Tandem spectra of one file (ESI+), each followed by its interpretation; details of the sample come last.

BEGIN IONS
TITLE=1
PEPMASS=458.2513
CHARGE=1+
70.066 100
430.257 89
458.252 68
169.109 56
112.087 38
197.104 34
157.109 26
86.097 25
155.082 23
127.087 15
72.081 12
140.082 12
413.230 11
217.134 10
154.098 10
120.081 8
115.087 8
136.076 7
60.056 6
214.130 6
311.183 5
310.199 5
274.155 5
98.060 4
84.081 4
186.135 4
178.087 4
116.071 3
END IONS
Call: Tentative composition C22H32N7O4+. Class: Carboxylic acids and derivatives. Eluted at 270 s.
Assigned peaks: 70.066 = C4H8N+ | 72.081 = C4H10N+ | 86.097 = C5H12N+ | 112.087 = C5H10N3+ | 115.087 = C5H11N2O+ | 120.081 = C8H10N+ | 127.087 = C6H11N2O+ | 136.076 = C8H10NO+ | 140.082 = C6H10N3O+ | 154.098 = C7H12N3O+ | 155.082 = C7H11N2O2+ | 157.109 = C6H13N4O+ | 169.109 = C7H13N4O+ | 197.104 = C8H13N4O2+ | 214.130 = C8H16N5O2+ | 217.134 = C13H17N2O+ | 274.155 = C15H20N3O2+ loss of C7H12N4O2 | 310.199 = C13H24N7O2+ loss of C9H8O2 | 311.183 = C13H23N6O3+ loss of C9H9NO | 413.230 = C21H29N6O3+ loss of CH3NO | 430.257 = C21H32N7O3+ loss of CO | 458.252 = C22H32N7O4+ (precursor)
Structure candidates for C22H31N7O4 [M+H]+, most likely first: N=C(N)NCCCC1NC(=O)CNC(=O)C2CCCN2C(=O)C(Cc2ccccc2)NC1=O (in silico), p=0.08 | N=C(N)NCCCC1NC(=O)C(Cc2ccccc2)NC(=O)C2CCCN2C(=O)CNC1=O (in silico), p=0.04 | none of these, p=0.88

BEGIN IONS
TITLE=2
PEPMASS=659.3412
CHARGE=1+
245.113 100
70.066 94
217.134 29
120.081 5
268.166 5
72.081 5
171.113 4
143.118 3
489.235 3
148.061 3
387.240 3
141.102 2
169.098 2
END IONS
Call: [M+H]+ of C32H46N6O9; probably CC(NC(=O)C(N)C(C)C)C(=O)N1CCCC1C(=O)NC(Cc1ccccc1)C(=O)N1CCCC1C(=O)NC(CCC(=O)O)C(=O)O or a near isomer. Class: Carboxylic acids and derivatives. Eluted at 270 s.
Assigned peaks: 70.066 = C4H8N+ | 72.081 = C4H10N+ | 120.081 = C8H10N+ | 171.113 = C8H15N2O2+ | 217.134 = C13H17N2O+ | 245.113 = C10H17N2O5+ | 268.166 = C13H22N3O3+
Structure candidates for C32H46N6O9 [M+H]+, most likely first: CC(NC(=O)C(N)C(C)C)C(=O)N1CCCC1C(=O)NC(Cc1ccccc1)C(=O)N1CCCC1C(=O)NC(CCC(=O)O)C(=O)O, p=0.74 | none of these, p=0.26

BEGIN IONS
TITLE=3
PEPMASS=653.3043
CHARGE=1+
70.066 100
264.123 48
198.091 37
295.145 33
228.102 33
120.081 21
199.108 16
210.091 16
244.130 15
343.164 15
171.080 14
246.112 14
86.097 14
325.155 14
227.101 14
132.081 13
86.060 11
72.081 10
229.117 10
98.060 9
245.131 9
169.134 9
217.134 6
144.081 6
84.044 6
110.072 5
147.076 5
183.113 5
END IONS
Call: Ion C30H45N4O12+, likely [M+H]+ of C30H44N4O12; structure open. Eluted at 270 s.
Assigned peaks: 70.066 = C4H8N+ | 72.081 = C4H10N+ | 84.044 = C4H6NO+ | 86.060 = C4H8NO+ | 86.097 = C5H12N+ | 98.060 = C5H8NO+ | 110.072 = C5H8N3+ | 120.081 = C8H10N+ | 132.081 = C9H10N+ | 144.081 = C10H10N+ | 147.076 = C5H11N2O3+ | 169.134 = C9H17N2O+ | 183.113 = C9H15N2O2+ | 198.091 = C13H12NO+ | 199.108 = C9H15N2O3+ | 210.091 = C14H12NO+ | 217.134 = C13H17N2O+ | 228.102 = C14H14NO2+ | 244.130 = C10H18N3O4+ | 246.112 = C14H16NO3+ | 264.123 = C14H18NO4+ | 295.145 = C18H19N2O2+ | 325.155 = C19H21N2O3+ | 343.164 = C16H25NO7+•
Structure candidates for C30H44N4O12 [M+H]+, most likely first: CC(C)C(NC(=O)C(CCC(=O)O)NC(=O)C1CCCN1C(=O)C(Cc1ccccc1)NCC(=O)C(O)C(O)C(O)CO)C(=O)O (in silico), p=0.12 | none of these, p=0.88

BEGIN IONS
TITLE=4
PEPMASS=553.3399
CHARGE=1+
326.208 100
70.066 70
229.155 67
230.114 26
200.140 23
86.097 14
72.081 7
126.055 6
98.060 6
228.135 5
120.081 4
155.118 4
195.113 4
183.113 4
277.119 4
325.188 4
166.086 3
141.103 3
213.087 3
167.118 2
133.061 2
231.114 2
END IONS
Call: Small ions: 126.055 C6H8NO2+, 98.060 C5H8NO+, 86.097 C5H12N+, 72.081 C4H10N+, 70.066 C4H8N+. Commonly read as 70.066 (proline immonium), though other structures fit. Ranked ion formulas (unconfirmed): C31H45N4O5+, score 0.24. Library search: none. Eluted at 273 s.

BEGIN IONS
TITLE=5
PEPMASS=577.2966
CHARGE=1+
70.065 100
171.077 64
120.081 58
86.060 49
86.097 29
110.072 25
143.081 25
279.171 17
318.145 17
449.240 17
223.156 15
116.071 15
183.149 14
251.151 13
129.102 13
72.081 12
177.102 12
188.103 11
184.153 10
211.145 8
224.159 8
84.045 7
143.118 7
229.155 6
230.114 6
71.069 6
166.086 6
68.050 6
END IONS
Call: Small ions: 171.077 C7H11N2O3+, 143.118 C7H15N2O+, 143.081 C6H11N2O2+, 129.102 C6H13N2O+, 120.081 C8H10N+, 116.071 C5H10NO2+, 110.072 C5H8N3+, 86.097 C5H12N+, 86.060 C4H8NO+, 84.045 C4H6NO+, 72.081 C4H10N+, 70.065 C4H8N+, 68.050 C4H6N+. Commonly read as 120.081 (phenylalanine immonium), 110.072 (histidine immonium), 86.097 (leucine or isoleucine immonium), though other structures fit. Ranked ion formulas (unconfirmed): C25H42N6NaO8+, score 0.09. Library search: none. Eluted at 275 s.

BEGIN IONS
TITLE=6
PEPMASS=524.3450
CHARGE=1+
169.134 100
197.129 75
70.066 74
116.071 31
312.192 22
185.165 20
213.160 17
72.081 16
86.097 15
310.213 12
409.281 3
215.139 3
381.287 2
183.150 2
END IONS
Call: [M+H]+ of C26H45N5O6; a weak lead is CC(C)CC(NC(=O)C(N)C(C)C)C(=O)N1CCCC1C(=O)NC(C(=O)N1CCCC1C(=O)O)C(C)C or something close to it. Class: Polypeptides. Eluted at 275 s.
Assigned peaks: 70.066 = C4H8N+ | 72.081 = C4H10N+ | 86.097 = C5H12N+ | 116.071 = C5H10NO2+ | 169.134 = C9H17N2O+ | 185.165 = C10H21N2O+ | 197.129 = C10H17N2O2+ | 213.160 = C11H21N2O2+ | 310.213 = C16H28N3O3+ | 312.192 = C15H26N3O4+
Structure candidates for C26H45N5O6 [M+H]+, most likely first: CC(C)CC(NC(=O)C(N)C(C)C)C(=O)N1CCCC1C(=O)NC(C(=O)N1CCCC1C(=O)O)C(C)C, p=0.61 | CCC(C)C(NC(=O)C(N)C(C)C)C(=O)N1CCCC1C(=O)NC(C(=O)N1CCCC1C(=O)O)C(C)C (in silico), p=0.03 | none of these, p=0.36

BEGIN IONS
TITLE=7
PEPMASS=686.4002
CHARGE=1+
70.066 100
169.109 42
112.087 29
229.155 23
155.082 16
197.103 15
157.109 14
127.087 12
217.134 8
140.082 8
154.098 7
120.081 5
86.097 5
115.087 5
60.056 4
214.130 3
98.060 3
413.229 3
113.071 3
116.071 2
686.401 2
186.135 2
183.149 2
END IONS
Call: Tentative composition C33H52N9O7+. Eluted at 276 s.
Assigned peaks: 70.066 = C4H8N+ | 86.097 = C5H12N+ | 112.087 = C5H10N3+ | 115.087 = C5H11N2O+ | 120.081 = C8H10N+ | 127.087 = C6H11N2O+ | 140.082 = C6H10N3O+ | 154.098 = C7H12N3O+ | 155.082 = C7H11N2O2+ | 157.109 = C6H13N4O+ | 169.109 = C7H13N4O+ | 197.103 = C8H13N4O2+ | 217.134 = C13H17N2O+ | 229.155 = C11H21N2O3+ | 686.401 = C33H52N9O7+ (precursor)

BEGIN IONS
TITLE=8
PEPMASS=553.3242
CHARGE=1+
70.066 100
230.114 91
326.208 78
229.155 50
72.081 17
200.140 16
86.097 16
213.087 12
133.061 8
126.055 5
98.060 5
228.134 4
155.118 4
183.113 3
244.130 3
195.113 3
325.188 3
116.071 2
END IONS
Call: Small ions: 86.097 C5H12N+, 72.081 C4H10N+, 70.066 C4H8N+. Commonly read as 86.097 (leucine or isoleucine immonium), 70.066 (proline immonium), though other structures fit. Ranked ion formulas (unconfirmed): C27H45N4O8+, score 0.33. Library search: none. Eluted at 280 s.

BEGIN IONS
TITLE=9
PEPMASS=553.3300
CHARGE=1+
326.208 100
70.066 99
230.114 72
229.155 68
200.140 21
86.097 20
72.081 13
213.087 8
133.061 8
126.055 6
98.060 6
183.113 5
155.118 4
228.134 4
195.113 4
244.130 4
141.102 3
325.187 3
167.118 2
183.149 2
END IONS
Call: Small ions: 126.055 C6H8NO2+, 98.060 C5H8NO+, 86.097 C5H12N+, 72.081 C4H10N+, 70.066 C4H8N+. Commonly read as 86.097 (leucine or isoleucine immonium), 70.066 (proline immonium), though other structures fit. No confident formula. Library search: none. Eluted at 281 s.

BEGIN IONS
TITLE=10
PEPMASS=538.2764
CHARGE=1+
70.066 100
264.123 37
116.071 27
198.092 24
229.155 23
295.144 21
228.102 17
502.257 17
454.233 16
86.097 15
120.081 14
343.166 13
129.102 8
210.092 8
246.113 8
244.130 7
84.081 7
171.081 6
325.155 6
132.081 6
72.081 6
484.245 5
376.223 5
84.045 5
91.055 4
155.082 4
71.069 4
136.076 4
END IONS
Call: Tentative composition C26H40N3O9+. Eluted at 281 s.
Assigned peaks: 70.066 = C4H8N+ | 72.081 = C4H10N+ | 84.045 = C4H6NO+ | 84.081 = C5H10N+ | 86.097 = C5H12N+ | 91.055 = C7H7+ | 116.071 = C5H10NO2+ | 120.081 = C8H10N+ | 129.102 = C6H13N2O+ | 132.081 = C9H10N+ | 136.076 = C8H10NO+ | 155.082 = C7H11N2O2+ | 171.081 = C12H11O+ | 198.092 = C13H12NO+ | 210.092 = C14H12NO+ | 228.102 = C14H14NO2+ | 229.155 = C11H21N2O3+ | 244.130 = C10H18N3O4+ | 246.113 = C14H16NO3+ | 264.123 = C14H18NO4+ | 295.144 = C18H19N2O2+ | 343.166 = C19H23N2O4+ loss of C7H17NO5 | 376.223 = C20H30N3O4+ loss of C6H10O5 | 454.233 = C25H32N3O5+ loss of CH8O4 | 484.245 = C26H34N3O6+ loss of 3 H2O | 502.257 = C26H36N3O7+ loss of 2 H2O
Structure candidates for C26H39N3O9 [M+H]+, most likely first: CC(C)CC(NC(=O)C1CCCN1C(=O)C(Cc1ccccc1)NCC(=O)C(O)C(O)C(O)CO)C(=O)O (in silico), p=0.06 | CCC(C)C(NC(=O)C1CCCN1C(=O)C(Cc1ccccc1)NCC(=O)C(O)C(O)C(O)CO)C(=O)O (in silico), p=0.05 | none of these, p=0.89

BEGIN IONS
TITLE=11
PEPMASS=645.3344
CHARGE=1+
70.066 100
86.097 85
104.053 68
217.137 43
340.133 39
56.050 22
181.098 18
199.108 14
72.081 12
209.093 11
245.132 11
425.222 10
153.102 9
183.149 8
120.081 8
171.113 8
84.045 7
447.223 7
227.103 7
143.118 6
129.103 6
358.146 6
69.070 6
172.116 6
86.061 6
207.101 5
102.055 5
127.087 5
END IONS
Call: Small ions: 171.113 C8H15N2O2+, 143.118 C7H15N2O+, 129.103 C6H13N2O+, 120.081 C8H10N+, 102.055 C4H8NO2+, 86.097 C5H12N+, 86.061 C4H8NO+, 84.045 C4H6NO+, 72.081 C4H10N+, 70.066 C4H8N+, 69.070 C5H9+, 56.050 C3H6N+. Commonly read as 86.097 (leucine or isoleucine immonium), 70.066 (proline immonium), though other structures fit. No confident formula. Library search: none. Eluted at 282 s.

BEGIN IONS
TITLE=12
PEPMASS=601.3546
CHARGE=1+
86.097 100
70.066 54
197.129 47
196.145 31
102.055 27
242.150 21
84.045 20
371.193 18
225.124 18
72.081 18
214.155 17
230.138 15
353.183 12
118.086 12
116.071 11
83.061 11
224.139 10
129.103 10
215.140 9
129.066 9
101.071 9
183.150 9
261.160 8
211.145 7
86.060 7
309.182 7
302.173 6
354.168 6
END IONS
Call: Ion C27H49N6O9+, likely [M+H]+ of C27H48N6O9; structure open. A better scan would help confirm this. Eluted at 283 s.
Assigned peaks: 70.066 = C4H8N+ | 72.081 = C4H10N+ | 83.061 = C4H7N2+ | 84.045 = C4H6NO+ | 86.060 = C4H8NO+ | 86.097 = C5H12N+ | 101.071 = C4H9N2O+ | 102.055 = C4H8NO2+ | 116.071 = C5H10NO2+ | 118.086 = C5H12NO2+ | 129.066 = C5H9N2O2+ | 129.103 = C6H13N2O+ | 183.150 = C10H19N2O+ | 196.145 = C10H18N3O+ | 197.129 = C10H17N2O2+ | 211.145 = C11H19N2O2+ | 214.155 = C10H20N3O2+ | 215.140 = C10H19N2O3+ | 224.139 = C11H18N3O2+ | 225.124 = C11H17N2O3+ | 230.138 = C11H20NO4+ | 242.150 = C11H20N3O3+ | 261.160 = C15H21N2O2+ | 353.183 = C16H25N4O5+ | 371.193 = C16H27N4O6+

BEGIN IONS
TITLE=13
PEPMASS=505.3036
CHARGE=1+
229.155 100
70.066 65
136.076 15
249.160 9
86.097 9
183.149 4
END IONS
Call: [M+H]+ of C26H40N4O6; a weak lead is CCC(C)C(NC(=O)C1CCCN1C(=O)C(NC(=O)C(N)Cc1ccc(O)cc1)C(C)CC)C(=O)O or something close to it. Eluted at 283 s.
Assigned peaks: 70.066 = C4H8N+ | 86.097 = C5H12N+ | 136.076 = C8H10NO+ | 229.155 = C11H21N2O3+ | 249.160 = C14H21N2O2+

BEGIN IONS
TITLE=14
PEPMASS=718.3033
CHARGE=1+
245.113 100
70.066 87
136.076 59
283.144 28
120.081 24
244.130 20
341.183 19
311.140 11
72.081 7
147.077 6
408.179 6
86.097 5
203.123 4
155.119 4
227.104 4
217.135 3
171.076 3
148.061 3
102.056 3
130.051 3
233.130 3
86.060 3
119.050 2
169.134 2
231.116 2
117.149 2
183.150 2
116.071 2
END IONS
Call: Small ions: 136.076 C8H10NO+, 120.081 C8H10N+, 72.081 C4H10N+, 70.066 C4H8N+. Commonly read as 136.076 (tyrosine immonium), 120.081 (phenylalanine immonium), 70.066 (proline immonium), though other structures fit. No confident formula. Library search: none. Eluted at 283 s.

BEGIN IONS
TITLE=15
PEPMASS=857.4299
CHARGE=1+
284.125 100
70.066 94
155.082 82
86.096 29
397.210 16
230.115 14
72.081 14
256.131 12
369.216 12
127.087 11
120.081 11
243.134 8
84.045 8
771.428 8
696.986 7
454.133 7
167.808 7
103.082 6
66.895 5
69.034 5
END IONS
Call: Small ions: 155.082 C7H11N2O2+, 127.087 C6H11N2O+, 120.081 C8H10N+, 86.096 C5H12N+, 84.045 C4H6NO+, 72.081 C4H10N+, 70.066 C4H8N+. Commonly read as 86.096 (leucine or isoleucine immonium), 70.066 (proline immonium), though other structures fit. No confident formula. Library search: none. Eluted at 284 s.

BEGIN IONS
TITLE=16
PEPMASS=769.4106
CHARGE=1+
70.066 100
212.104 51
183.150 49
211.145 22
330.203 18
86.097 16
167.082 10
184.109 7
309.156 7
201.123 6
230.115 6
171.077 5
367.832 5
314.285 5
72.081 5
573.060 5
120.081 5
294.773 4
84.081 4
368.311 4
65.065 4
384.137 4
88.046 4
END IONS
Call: Ion C34H57N8O12+, likely [M+H]+ of C34H56N8O12; structure open. Eluted at 284 s.
Assigned peaks: 70.066 = C4H8N+ | 72.081 = C4H10N+ | 84.081 = C5H10N+ | 86.097 = C5H12N+ | 120.081 = C8H10N+ | 167.082 = C8H11N2O2+ | 171.077 = C7H11N2O3+ | 183.150 = C10H19N2O+ | 184.109 = C8H14N3O2+ | 201.123 = C9H17N2O3+ | 211.145 = C11H19N2O2+ | 212.104 = C9H14N3O3+ | 230.115 = C10H12N7+ | 314.285 = C22H36N+

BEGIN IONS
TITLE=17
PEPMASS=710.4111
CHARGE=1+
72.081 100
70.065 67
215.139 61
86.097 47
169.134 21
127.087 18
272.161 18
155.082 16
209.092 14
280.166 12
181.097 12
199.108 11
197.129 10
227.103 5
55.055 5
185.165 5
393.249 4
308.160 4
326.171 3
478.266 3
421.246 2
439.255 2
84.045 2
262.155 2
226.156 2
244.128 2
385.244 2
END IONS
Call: [M+H]+ of C33H55N7O10; probably CC(C)CC(NC(=O)C(NC(=O)C1CCCN1C(=O)C(N)CCC(=O)O)C(C)C)C(=O)NCC(=O)N1CCCC1C(=O)NC(C(=O)O)C(C)C or a near isomer. Eluted at 286 s.
Assigned peaks: 55.055 = C4H7+ | 70.065 = C4H8N+ | 72.081 = C4H10N+ | 86.097 = C5H12N+ | 127.087 = C6H11N2O+ | 155.082 = C7H11N2O2+ | 169.134 = C9H17N2O+ | 181.097 = C9H13N2O2+ | 185.165 = C10H21N2O+ | 197.129 = C10H17N2O2+ | 199.108 = C9H15N2O3+ | 209.092 = C10H13N2O3+ | 215.139 = C10H19N2O3+ | 227.103 = C10H15N2O4+ | 272.161 = C12H22N3O4+ | 280.166 = C14H22N3O3+
Structure candidates for C33H55N7O10 [M+H]+, most likely first: CC(C)CC(NC(=O)C(NC(=O)C1CCCN1C(=O)C(N)CCC(=O)O)C(C)C)C(=O)NCC(=O)N1CCCC1C(=O)NC(C(=O)O)C(C)C, p=0.74 | none of these, p=0.26

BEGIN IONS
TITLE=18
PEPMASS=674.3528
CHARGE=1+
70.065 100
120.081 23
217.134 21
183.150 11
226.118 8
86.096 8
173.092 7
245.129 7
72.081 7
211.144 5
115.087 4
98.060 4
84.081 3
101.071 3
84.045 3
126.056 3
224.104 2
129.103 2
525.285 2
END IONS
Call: [M+H]+ of C32H47N7O9; a weak lead is CC(C)C(NC(=O)C(CO)NC(=O)C(CCC(N)=O)NC(=O)C1CCCN1C(=O)C1CCCN1C(=O)C(N)Cc1ccccc1)C(=O)O or something close to it. Eluted at 286 s.
Assigned peaks: 70.065 = C4H8N+ | 72.081 = C4H10N+ | 86.096 = C5H12N+ | 115.087 = C5H11N2O+ | 120.081 = C8H10N+ | 173.092 = C7H13N2O3+ | 183.150 = C10H19N2O+ | 211.144 = C11H19N2O2+ | 217.134 = C13H17N2O+ | 226.118 = C10H16N3O3+ | 245.129 = C14H17N2O2+
Structure candidates for C32H47N7O9 [M+H]+, most likely first: CC(C)C(NC(=O)C(CO)NC(=O)C(CCC(N)=O)NC(=O)C1CCCN1C(=O)C1CCCN1C(=O)C(N)Cc1ccccc1)C(=O)O, p=0.68 | none of these, p=0.32

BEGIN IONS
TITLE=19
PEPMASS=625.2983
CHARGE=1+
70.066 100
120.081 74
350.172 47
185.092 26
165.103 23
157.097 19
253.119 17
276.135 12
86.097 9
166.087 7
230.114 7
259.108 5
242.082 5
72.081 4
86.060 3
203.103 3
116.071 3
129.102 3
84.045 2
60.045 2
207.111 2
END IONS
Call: [M+H]+ of C31H40N6O8; a weak lead is NC(=O)CCC(NC(=O)C(N)Cc1ccccc1)C(=O)N1CCCC1C(=O)NC(CO)C(=O)NC(Cc1ccccc1)C(=O)O or something close to it. Class: Carboxylic acids and derivatives. Eluted at 287 s.
Assigned peaks: 70.066 = C4H8N+ | 86.097 = C5H12N+ | 120.081 = C8H10N+ | 157.097 = C7H13N2O2+ | 165.103 = C9H13N2O+ | 166.087 = C9H12NO2+ | 185.092 = C8H13N2O3+ | 230.114 = C9H16N3O4+ | 242.082 = C14H12NO3+ | 259.108 = C14H15N2O3+ | 276.135 = C14H18N3O3+ | 350.172 = C17H24N3O5+
Structure candidates for C31H40N6O8 [M+H]+, most likely first: NC(=O)CCC(NC(=O)C(N)Cc1ccccc1)C(=O)N1CCCC1C(=O)NC(CO)C(=O)NC(Cc1ccccc1)C(=O)O, p=0.62 | none of these, p=0.38

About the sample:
Organism: Bacteroides thetaiotaomicron
Acquired on: Q Exactive
Preparation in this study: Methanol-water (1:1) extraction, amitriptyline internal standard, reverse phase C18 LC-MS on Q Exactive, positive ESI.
Treatment: phloretin
Setting: anaerobic
Medium: diluted BHI
Method: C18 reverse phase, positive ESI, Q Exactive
Time: 24 h
Dose: 10 uL
Extract: methanol-water (1:1)
Strain: VPI-5482
Material: culture supernatant
Dataset: Bacteroides thetaiotaomicron
